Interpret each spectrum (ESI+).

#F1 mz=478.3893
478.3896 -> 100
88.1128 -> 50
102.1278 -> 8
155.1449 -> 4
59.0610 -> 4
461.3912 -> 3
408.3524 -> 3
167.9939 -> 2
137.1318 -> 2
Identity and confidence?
The ion is C29H52NO4+. A better scan would help confirm this. Eluted at 172 s.
Annotated peaks: 88.1128 C5H14N+; 102.1278 C6H16N+; 478.3896 C29H52NO4+ (precursor)

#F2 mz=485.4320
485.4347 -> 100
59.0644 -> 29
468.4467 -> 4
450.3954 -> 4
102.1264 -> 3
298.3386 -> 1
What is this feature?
Tentative composition C28H57N2O4+. This ion alone may not settle the call. Eluted at 339 s.

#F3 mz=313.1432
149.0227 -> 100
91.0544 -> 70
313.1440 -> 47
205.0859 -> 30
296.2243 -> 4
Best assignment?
Likely Benzyl butyl phthalate, CCCCOC(=O)c1ccccc1C(=O)OCc1ccccc1 or a close isomer (C19H20O4, [M+H]+). Class: Benzene and substituted derivatives. Eluted at 171 s.
Annotated peaks: 91.0544 C7H7+; 149.0227 C8H5O3+; 205.0859 C12H13O3+; 313.1440 C19H21O4+ (precursor)
Ranked candidates for C19H20O4 [M+H]+: Benzyl butyl phthalate, CCCCOC(=O)c1ccccc1C(=O)OCc1ccccc1 0.72; something else 0.28

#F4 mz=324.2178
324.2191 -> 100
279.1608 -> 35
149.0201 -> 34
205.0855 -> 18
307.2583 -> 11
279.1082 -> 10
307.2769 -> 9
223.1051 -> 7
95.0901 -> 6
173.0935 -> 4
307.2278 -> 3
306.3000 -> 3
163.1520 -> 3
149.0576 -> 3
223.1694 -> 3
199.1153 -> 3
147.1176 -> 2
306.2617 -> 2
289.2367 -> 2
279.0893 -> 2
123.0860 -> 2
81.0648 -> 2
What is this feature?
The ion is C18H30NO4+. A better scan would help confirm this. Eluted at 89 s.

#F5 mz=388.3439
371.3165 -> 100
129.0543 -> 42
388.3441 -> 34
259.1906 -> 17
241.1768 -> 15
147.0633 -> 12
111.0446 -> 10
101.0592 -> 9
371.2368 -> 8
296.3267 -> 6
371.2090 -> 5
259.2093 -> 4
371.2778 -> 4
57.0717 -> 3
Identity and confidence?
Tentative composition C22H46NO4+. This ion alone may not settle the call. Eluted at 203 s.
Annotated peaks: 101.0592 C5H9O2+; 111.0446 C6H7O2+; 129.0543 C6H9O3+; 259.1906 C14H27O4+; 371.3165 C22H43O4+ (loss of NH3); 388.3441 C22H46NO4+ (precursor)

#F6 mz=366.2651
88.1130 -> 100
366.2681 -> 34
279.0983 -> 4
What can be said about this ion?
Tentative composition C21H36NO4+. Eluted at 53 s.
Annotated peaks: 88.1130 C5H14N+

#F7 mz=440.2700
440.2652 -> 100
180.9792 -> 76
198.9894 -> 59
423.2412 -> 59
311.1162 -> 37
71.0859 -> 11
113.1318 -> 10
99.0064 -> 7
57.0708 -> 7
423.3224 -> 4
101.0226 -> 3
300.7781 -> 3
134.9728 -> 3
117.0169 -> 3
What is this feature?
Likely Docusate, CCCCC(CC)COC(=O)CC(C(=O)OCC(CC)CCCC)S(=O)(=O)O (C20H38O7S, [M+NH4]+). Class: Fatty Acyls. Eluted at 61 s.
Annotated peaks: 57.0708 C4H9+ (*CCCC); 71.0859 C5H11+; 99.0064 C4H3O3+; 101.0226 C4H5O3+; 113.1318 C8H17+ (*CC(CC)CCCC); 180.9792 C4H5O6S+; 198.9894 C4H7O7S+; 311.1162 C12H23O7S+; 423.2412 C20H39O7S+ (loss of NH3); 440.2652 C20H42NO7S+ (precursor)
Ranked candidates for C20H38O7S [M+NH4]+: Docusate, CCCCC(CC)COC(=O)CC(C(=O)OCC(CC)CCCC)S(=O)(=O)O 0.77; 1,4-dioctoxy-1,4-dioxobutane-2-sulfonic acid, CCCCCCCCOC(=O)CC(C(=O)OCCCCCCCC)S(=O)(=O)O 0.04; something else 0.19

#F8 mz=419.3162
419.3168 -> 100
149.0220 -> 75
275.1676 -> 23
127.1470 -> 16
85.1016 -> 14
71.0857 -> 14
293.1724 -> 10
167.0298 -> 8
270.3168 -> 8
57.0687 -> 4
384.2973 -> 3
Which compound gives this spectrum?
Likely Diisononyl phthalate, CC(C)CCCCCCOC(=O)c1ccccc1C(=O)OCCCCCCC(C)C or a close isomer (C26H42O4, [M+H]+). Class: Benzene and substituted derivatives. Eluted at 265 s.
Annotated peaks: 57.0687 C4H9+; 71.0857 C5H11+; 85.1016 C6H13+; 127.1470 C9H19+; 149.0220 C8H5O3+; 293.1724 C17H25O4+; 419.3168 C26H43O4+ (precursor)
Ranked candidates for C26H42O4 [M+H]+: Diisononyl phthalate, CC(C)CCCCCCOC(=O)c1ccccc1C(=O)OCCCCCCC(C)C 0.76; Bis(3,5,5-trimethylhexyl) phthalate, CC(CCOC(=O)c1ccccc1C(=O)OCCC(C)CC(C)(C)C)CC(C)(C)C 0.08; something else 0.16

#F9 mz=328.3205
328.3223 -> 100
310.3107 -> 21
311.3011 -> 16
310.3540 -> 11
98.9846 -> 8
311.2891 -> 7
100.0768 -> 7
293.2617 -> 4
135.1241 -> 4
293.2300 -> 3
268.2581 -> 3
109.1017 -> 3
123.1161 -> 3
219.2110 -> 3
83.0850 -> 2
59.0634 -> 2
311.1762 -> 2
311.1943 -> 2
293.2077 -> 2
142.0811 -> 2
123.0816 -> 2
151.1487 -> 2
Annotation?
Tentative composition C20H42NO2+. Eluted at 147 s.

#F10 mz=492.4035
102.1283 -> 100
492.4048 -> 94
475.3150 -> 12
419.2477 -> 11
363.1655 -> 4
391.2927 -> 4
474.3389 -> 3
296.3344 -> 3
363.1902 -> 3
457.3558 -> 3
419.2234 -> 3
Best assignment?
Tentative composition C30H54NO4+. A better scan would help confirm this. Eluted at 219 s.

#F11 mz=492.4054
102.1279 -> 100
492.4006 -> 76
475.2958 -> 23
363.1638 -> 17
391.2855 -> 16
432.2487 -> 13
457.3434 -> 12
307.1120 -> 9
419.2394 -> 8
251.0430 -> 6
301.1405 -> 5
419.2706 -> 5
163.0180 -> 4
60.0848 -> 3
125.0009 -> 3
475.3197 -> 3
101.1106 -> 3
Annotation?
Tentative composition C30H54NO4+. A better scan would help confirm this. Eluted at 201 s.
Annotated peaks: 391.2855 C24H39O4+; 492.4006 C30H54NO4+ (precursor)

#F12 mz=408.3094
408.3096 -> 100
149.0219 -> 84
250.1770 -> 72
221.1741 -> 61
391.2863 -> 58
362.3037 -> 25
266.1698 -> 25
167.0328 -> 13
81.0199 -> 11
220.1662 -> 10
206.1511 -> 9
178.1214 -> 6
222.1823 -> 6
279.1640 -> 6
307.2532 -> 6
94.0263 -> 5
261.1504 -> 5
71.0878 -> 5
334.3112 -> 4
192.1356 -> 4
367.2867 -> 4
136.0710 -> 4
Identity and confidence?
Tentative composition C24H42NO4+. A better scan would help confirm this. Eluted at 196 s.
Annotated peaks: 149.0219 C8H5O3+; 167.0328 C8H7O4+; 178.1214 C11H16NO+; 221.1741 C11H25O4+; 334.3112 C22H40NO+ (loss of C2H2O3); 362.3037 C23H40NO2+ (loss of CH2O2); 391.2863 C24H39O4+ (loss of NH3); 408.3096 C24H42NO4+ (precursor)

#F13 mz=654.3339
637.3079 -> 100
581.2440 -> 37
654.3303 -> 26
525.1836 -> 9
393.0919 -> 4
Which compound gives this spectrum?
Tentatively CC(C)(C)c1ccc(OP2(=O)OCC3(CO2)COP(=O)(Oc2ccc(C(C)(C)C)cc2C(C)(C)C)OC3)c(C(C)(C)C)c1 (C33H50O8P2, [M+NH4]+). Eluted at 164 s.
Annotated peaks: 581.2440 C29H43O8P2+ (loss of C4H11N); 637.3079 C33H51O8P2+ (loss of NH3); 654.3303 C33H54NO8P2+ (precursor)
Ranked candidates for C33H50O8P2 [M+NH4]+: CC(C)(C)c1ccc(OP2(=O)OCC3(CO2)COP(=O)(Oc2ccc(C(C)(C)C)cc2C(C)(C)C)OC3)c(C(C)(C)C)c1 0.63; something else 0.37

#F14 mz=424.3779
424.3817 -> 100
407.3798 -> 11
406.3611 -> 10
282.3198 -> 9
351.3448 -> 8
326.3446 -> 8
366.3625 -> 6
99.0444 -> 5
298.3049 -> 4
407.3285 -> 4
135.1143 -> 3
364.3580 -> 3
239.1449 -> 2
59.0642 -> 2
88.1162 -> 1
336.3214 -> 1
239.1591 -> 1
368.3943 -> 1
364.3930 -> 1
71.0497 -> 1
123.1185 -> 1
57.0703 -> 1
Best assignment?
By mass alone: 99.0444 C5H7O2+, 71.0497 C4H7O+, 57.0703 C4H9+. Eluted at 303 s.

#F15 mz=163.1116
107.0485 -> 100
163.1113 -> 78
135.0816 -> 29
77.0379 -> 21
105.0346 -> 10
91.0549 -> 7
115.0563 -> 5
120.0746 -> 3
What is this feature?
The ion is C11H15O+. A better scan would help confirm this. Eluted at 93 s.
Annotated peaks: 77.0379 C6H5+ (loss of C5H10O); 91.0549 C7H7+ (loss of C4H8O); 107.0485 C7H7O+ (loss of C4H8); 163.1113 C11H15O+ (precursor)
Ranked candidates for C11H16O2 [M+H-H2O]+: 1-(4-ethoxyphenyl)propan-1-ol, CCOc1ccc(C(O)CC)cc1 0.16; something else 0.84

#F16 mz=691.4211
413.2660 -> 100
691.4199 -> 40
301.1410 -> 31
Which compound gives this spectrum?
The ion is C40H60NaO8+. A better scan would help confirm this. Eluted at 202 s.

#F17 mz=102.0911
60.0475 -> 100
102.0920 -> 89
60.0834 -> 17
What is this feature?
Tentative composition C5H12NO+. Eluted at 54 s.

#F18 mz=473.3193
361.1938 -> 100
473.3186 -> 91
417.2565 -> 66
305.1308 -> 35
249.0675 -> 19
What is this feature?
Tentative composition C29H46O3P+. Eluted at 273 s.
Annotated peaks: 249.0675 C13H14O3P+; 305.1308 C17H22O3P+; 361.1938 C21H30O3P+; 417.2565 C25H38O3P+ (loss of C4H8); 473.3186 C29H46O3P+ (precursor)
Ranked candidates for C29H45O3P [M+H]+: CC(C)(C)c1ccc(OP(C)(=O)Oc2ccc(C(C)(C)C)cc2C(C)(C)C)c(C(C)(C)C)c1 0.30; bis(2,4-ditert-butylphenyl) methyl phosphite, COP(Oc1ccc(C(C)(C)C)cc1C(C)(C)C)Oc1ccc(C(C)(C)C)cc1C(C)(C)C 0.11; Cc1cc(C(C)(C)C)c(OP(O)Oc2ccc(C(C)(C)C)cc2C(C)(C)C)c(C(C)(C)C)c1 0.04; Cc1cc(C(C)(C)C)cc(C(C)(C)C)c1OP(O)Oc1ccc(C(C)(C)C)cc1C(C)(C)C 0.03; something else 0.52

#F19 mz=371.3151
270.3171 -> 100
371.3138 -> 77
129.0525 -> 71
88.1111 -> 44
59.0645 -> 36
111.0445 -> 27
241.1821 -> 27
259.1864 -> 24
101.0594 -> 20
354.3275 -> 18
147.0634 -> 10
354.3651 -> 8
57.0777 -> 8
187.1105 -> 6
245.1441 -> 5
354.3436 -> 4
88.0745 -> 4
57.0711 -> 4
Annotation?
The ion is C22H43O4+. A better scan would help confirm this. Much of the strong signal is not assigned to this ion. Eluted at 203 s.

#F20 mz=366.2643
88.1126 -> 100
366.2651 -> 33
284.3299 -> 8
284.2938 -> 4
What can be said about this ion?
Tentative composition C21H36NO4+. A better scan would help confirm this. Eluted at 298 s.
Annotated peaks: 88.1126 C5H14N+; 366.2651 C21H36NO4+ (precursor)

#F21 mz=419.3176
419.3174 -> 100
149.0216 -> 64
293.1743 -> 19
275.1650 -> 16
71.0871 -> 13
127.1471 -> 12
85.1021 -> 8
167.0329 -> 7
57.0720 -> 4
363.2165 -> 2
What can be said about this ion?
Likely Diisononyl phthalate, CC(C)CCCCCCOC(=O)c1ccccc1C(=O)OCCCCCCC(C)C or a close isomer (C26H42O4, [M+H]+). Eluted at 280 s.

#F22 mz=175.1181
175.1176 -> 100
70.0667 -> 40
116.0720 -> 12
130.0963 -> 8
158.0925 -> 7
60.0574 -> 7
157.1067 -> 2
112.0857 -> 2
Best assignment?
Tentative composition C6H15N4O2+. A better scan would help confirm this. Eluted at 154 s.

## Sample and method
Species: Mus musculus
Study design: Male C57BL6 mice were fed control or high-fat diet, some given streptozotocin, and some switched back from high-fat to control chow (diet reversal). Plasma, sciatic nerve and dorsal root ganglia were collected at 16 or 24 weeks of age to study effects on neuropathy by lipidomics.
Run details: treatment: high-fat diet plus streptozotocin; strain: C57BL/6; material: dorsal root ganglia; time: 24 weeks of age
Project: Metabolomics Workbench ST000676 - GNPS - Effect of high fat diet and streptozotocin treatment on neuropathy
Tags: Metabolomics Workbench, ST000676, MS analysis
